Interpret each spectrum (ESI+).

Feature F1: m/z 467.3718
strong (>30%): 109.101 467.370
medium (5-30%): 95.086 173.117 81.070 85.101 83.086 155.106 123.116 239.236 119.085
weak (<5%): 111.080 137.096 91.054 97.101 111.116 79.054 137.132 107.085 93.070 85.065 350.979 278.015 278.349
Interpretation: Fragments with one fitting formula: 173.117 C9H17O3+, 119.085 C9H11+, 109.101 C8H13+, 95.086 C7H11+, 85.101 C6H13+, 83.086 C6H11+, 81.070 C6H9+. Retention 458 s.

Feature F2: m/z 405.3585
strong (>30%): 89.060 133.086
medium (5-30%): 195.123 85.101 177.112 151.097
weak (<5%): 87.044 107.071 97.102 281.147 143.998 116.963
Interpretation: [M+H]+ of C23H48O5; a weak lead is 2-[2-[2-(2-pentadecoxyethoxy)ethoxy]ethoxy]ethanol, CCCCCCCCCCCCCCCOCCOCCOCCOCCO or something close to it. Retention 455 s.
Peaks:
  195.123 = C8H19O5+
  151.097 = C6H15O4+
  107.071 = C4H11O3+
  97.102 = C7H13+
  87.044 = C4H7O2+
  85.101 = C6H13+
Chance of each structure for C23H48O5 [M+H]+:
  0.70 2-[2-[2-(2-pentadecoxyethoxy)ethoxy]ethoxy]ethanol, CCCCCCCCCCCCCCCOCCOCCOCCOCCO
  0.30 none of these

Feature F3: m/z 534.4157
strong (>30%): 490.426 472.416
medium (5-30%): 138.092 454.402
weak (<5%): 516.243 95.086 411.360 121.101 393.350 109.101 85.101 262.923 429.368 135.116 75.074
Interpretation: Tentative composition C32H56NO5+. Retention 456 s.
Peaks:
  490.426 = C31H56NO3+ (loss of CO2)
  472.416 = C31H54NO2+ (loss of CH2O3)
  138.092 = C8H12NO+

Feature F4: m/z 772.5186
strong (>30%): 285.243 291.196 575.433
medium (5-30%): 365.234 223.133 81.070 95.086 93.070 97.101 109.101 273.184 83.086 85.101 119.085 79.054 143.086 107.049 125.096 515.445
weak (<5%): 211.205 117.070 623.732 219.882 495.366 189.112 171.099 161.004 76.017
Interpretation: Fragments with one fitting formula: 143.086 C11H11+, 125.096 C8H13O+, 119.085 C9H11+, 109.101 C8H13+, 107.049 C7H7O+, 97.101 C7H13+, 95.086 C7H11+, 93.070 C7H9+, 85.101 C6H13+, 83.086 C6H11+, 81.070 C6H9+, 79.054 C6H7+. Retention 457 s.

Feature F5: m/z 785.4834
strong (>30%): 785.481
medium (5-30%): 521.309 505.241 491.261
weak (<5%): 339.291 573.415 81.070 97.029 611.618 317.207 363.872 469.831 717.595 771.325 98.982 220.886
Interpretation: Fragments with one fitting formula: 97.029 C5H5O2+, 81.070 C6H9+. Retention 461 s.

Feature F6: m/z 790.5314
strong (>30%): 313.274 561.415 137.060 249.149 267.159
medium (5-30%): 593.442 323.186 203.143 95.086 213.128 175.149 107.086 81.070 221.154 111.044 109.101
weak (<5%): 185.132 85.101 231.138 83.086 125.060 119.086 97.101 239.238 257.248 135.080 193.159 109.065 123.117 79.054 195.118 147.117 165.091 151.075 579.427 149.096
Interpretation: Fragments with one fitting formula: 111.044 C6H7O2+, 109.101 C8H13+, 107.086 C8H11+, 95.086 C7H11+, 81.070 C6H9+. Retention 474 s.

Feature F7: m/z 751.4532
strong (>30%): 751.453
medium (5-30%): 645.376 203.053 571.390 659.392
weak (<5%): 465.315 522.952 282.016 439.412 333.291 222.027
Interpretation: Tentative composition C46H64NaO7+. Another ion of the same compound would help confirm this. Retention 466 s.
Peaks:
  751.453 = C46H64NaO7+ precursor
  659.392 = C39H56NaO7+ (loss of C7H8)
  645.376 = C38H54NaO7+
  571.390 = C40H52NaO+
  203.053 = C6H12NaO6+

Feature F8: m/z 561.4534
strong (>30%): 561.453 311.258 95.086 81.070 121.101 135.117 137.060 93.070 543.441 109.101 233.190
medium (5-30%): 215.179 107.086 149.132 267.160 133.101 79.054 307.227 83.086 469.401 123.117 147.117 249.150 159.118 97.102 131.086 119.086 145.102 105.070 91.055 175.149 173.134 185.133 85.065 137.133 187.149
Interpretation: Likely formula C35H60O5 ([M+H]+, ion C35H61O5+). Retention 468 s.
Peaks:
  561.453 = C35H61O5+ precursor
  543.441 = C35H59O4+ (loss of H2O)
  311.258 = C19H35O3+
  307.227 = C19H31O3+
  267.160 = C15H23O4+
  249.150 = C15H21O3+
  233.190 = C16H25O+
  215.179 = C16H23+
  187.149 = C14H19+
  185.133 = C14H17+
  175.149 = C13H19+
  173.134 = C13H17+
  159.118 = C12H15+
  149.132 = C11H17+
  147.117 = C11H15+
  145.102 = C11H13+
  137.133 = C10H17+
  137.060 = C8H9O2+
  135.117 = C10H15+
  133.101 = C10H13+
  131.086 = C10H11+
  123.117 = C9H15+
  121.101 = C9H13+
  119.086 = C9H11+
  109.101 = C8H13+
  107.086 = C8H11+
  105.070 = C8H9+
  97.102 = C7H13+
  95.086 = C7H11+
  93.070 = C7H9+
  91.055 = C7H7+
  85.065 = C5H9O+
  83.086 = C6H11+
  81.070 = C6H9+
  79.054 = C6H7+

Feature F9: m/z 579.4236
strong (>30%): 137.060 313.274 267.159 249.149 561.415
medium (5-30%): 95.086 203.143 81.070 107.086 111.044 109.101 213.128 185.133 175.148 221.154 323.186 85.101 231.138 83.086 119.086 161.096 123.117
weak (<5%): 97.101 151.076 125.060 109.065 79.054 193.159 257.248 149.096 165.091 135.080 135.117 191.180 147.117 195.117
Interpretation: Likely formula C34H58O7 ([M+H]+, ion C34H59O7+). Retention 472 s.
Peaks:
  561.415 = C34H57O6+ (loss of H2O)
  323.186 = C18H27O5+
  313.274 = C19H37O3+
  267.159 = C15H23O4+
  249.149 = C15H21O3+
  231.138 = C15H19O2+
  221.154 = C14H21O2+
  213.128 = C15H17O+
  203.143 = C14H19O+
  185.133 = C14H17+
  175.148 = C13H19+
  161.096 = C11H13O+
  151.076 = C9H11O2+
  137.060 = C8H9O2+
  125.060 = C7H9O2+
  123.117 = C9H15+
  119.086 = C9H11+
  111.044 = C6H7O2+
  109.101 = C8H13+
  107.086 = C8H11+
  97.101 = C7H13+
  95.086 = C7H11+
  85.101 = C6H13+
  83.086 = C6H11+
  81.070 = C6H9+

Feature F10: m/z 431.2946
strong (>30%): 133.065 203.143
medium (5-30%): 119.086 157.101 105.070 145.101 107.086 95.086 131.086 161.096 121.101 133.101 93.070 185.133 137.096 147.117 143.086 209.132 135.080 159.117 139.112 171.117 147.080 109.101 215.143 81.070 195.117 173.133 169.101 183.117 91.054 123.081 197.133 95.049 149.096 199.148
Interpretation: Likely formula C30H38O2 ([M+H]+, ion C30H39O2+). Retention 473 s.
Peaks:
  215.143 = C15H19O+
  209.132 = C16H17+
  203.143 = C14H19O+
  199.148 = C15H19+
  197.133 = C15H17+
  195.117 = C15H15+
  185.133 = C14H17+
  183.117 = C14H15+
  173.133 = C13H17+
  171.117 = C13H15+
  169.101 = C13H13+
  161.096 = C11H13O+
  159.117 = C12H15+
  157.101 = C12H13+
  149.096 = C10H13O+
  147.117 = C11H15+
  147.080 = C10H11O+
  145.101 = C11H13+
  143.086 = C11H11+
  139.112 = C9H15O+
  137.096 = C9H13O+
  135.080 = C9H11O+
  133.101 = C10H13+
  133.065 = C9H9O+
  131.086 = C10H11+
  123.081 = C8H11O+
  121.101 = C9H13+
  119.086 = C9H11+
  109.101 = C8H13+
  107.086 = C8H11+
  105.070 = C8H9+
  95.086 = C7H11+
  95.049 = C6H7O+
  93.070 = C7H9+
  91.054 = C7H7+
  81.070 = C6H9+
Chance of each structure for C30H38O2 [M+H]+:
  0.14 CC(C=O)=CC=CC(C)=CC=CC=C(C)C=CC=C(C)C=CC1=C(C)C(=O)CCC1(C)C (in silico)
  0.86 none of these

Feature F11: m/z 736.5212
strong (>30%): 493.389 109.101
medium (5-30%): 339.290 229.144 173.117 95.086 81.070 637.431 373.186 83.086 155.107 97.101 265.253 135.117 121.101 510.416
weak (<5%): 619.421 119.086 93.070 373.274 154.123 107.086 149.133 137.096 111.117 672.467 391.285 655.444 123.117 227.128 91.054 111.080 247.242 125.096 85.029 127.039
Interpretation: Fragments with one fitting formula: 173.117 C9H17O3+, 155.107 C9H15O2+, 135.117 C10H15+, 121.101 C9H13+, 109.101 C8H13+, 97.101 C7H13+, 95.086 C7H11+, 83.086 C6H11+, 81.070 C6H9+. Retention 467 s.

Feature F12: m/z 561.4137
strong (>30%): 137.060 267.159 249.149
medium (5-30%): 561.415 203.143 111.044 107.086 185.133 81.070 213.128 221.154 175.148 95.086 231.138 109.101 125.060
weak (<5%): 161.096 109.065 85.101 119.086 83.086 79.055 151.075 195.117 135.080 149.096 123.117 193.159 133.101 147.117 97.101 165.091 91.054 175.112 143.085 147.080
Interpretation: Tentative composition C34H57O6+. Another ion of the same compound would help confirm this. Retention 472 s.
Peaks:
  561.415 = C34H57O6+ precursor
  267.159 = C15H23O4+
  249.149 = C15H21O3+
  231.138 = C15H19O2+
  221.154 = C14H21O2+
  213.128 = C15H17O+
  203.143 = C14H19O+
  185.133 = C14H17+
  175.148 = C13H19+
  161.096 = C11H13O+
  137.060 = C8H9O2+
  125.060 = C7H9O2+
  111.044 = C6H7O2+
  109.101 = C8H13+
  109.065 = C7H9O+
  107.086 = C8H11+
  95.086 = C7H11+
  85.101 = C6H13+
  81.070 = C6H9+

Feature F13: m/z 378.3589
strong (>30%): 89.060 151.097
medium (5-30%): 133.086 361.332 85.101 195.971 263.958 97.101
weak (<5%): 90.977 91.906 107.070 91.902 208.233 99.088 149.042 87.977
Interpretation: [M+NH4]+ of C21H44O4; a weak lead is 2-[2-(2-pentadecoxyethoxy)ethoxy]ethanol, CCCCCCCCCCCCCCCOCCOCCOCCO or something close to it. Retention 458 s.
Peaks:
  361.332 = C21H45O4+ (loss of NH3)
  151.097 = C6H15O4+
  97.101 = C7H13+
  85.101 = C6H13+
Chance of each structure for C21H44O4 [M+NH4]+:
  0.56 2-[2-(2-pentadecoxyethoxy)ethoxy]ethanol, CCCCCCCCCCCCCCCOCCOCCOCCO
  0.44 none of these

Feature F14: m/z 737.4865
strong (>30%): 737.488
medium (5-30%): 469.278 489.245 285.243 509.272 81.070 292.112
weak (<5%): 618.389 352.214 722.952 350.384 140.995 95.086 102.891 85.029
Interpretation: Fragments with one fitting formula: 95.086 C7H11+, 81.070 C6H9+. Retention 457 s.

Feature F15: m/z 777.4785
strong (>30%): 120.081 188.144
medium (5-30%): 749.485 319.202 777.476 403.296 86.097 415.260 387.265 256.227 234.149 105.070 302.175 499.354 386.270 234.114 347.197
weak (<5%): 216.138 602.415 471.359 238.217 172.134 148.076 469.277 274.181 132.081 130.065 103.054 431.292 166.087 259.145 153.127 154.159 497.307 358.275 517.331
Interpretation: Likely formula C44H64N4O8 ([M+H]+, ion C44H65N4O8+). Retention 466 s.
Peaks:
  777.476 = C44H65N4O8+ precursor
  749.485 = C43H65N4O7+ (loss of CO)
  499.354 = C30H47N2O4+
  415.260 = C24H35N2O4+
  403.296 = C24H39N2O3+
  387.265 = C23H35N2O3+
  386.270 = C24H36NO3+
  347.197 = C19H27N2O4+
  319.202 = C18H27N2O3+
  302.175 = C18H24NO3+
  256.227 = C15H30NO2+
  234.149 = C14H20NO2+
  234.114 = C13H16NO3+
  216.138 = C14H18NO+
  188.144 = C13H18N+
  120.081 = C8H10N+
  105.070 = C8H9+
  86.097 = C5H12N+

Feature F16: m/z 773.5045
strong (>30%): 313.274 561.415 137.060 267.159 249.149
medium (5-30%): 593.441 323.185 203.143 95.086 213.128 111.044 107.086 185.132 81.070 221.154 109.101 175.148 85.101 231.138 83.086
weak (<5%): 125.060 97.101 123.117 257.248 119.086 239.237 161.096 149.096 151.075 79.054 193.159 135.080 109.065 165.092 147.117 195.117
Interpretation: Tentative composition C41H73O13+. Retention 471 s.
Peaks:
  593.441 = C35H61O7+
  561.415 = C34H57O6+
  323.185 = C18H27O5+
  313.274 = C19H37O3+
  267.159 = C15H23O4+
  249.149 = C15H21O3+
  231.138 = C15H19O2+
  221.154 = C14H21O2+
  213.128 = C15H17O+
  203.143 = C14H19O+
  185.132 = C14H17+
  175.148 = C13H19+
  137.060 = C8H9O2+
  111.044 = C6H7O2+
  109.101 = C8H13+
  107.086 = C8H11+
  95.086 = C7H11+
  85.101 = C6H13+
  83.086 = C6H11+
  81.070 = C6H9+

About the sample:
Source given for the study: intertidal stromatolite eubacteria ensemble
Instrument: Q Exactive
Preparation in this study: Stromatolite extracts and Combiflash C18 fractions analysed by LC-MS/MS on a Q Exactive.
Setting: intertidal pool
Dataset: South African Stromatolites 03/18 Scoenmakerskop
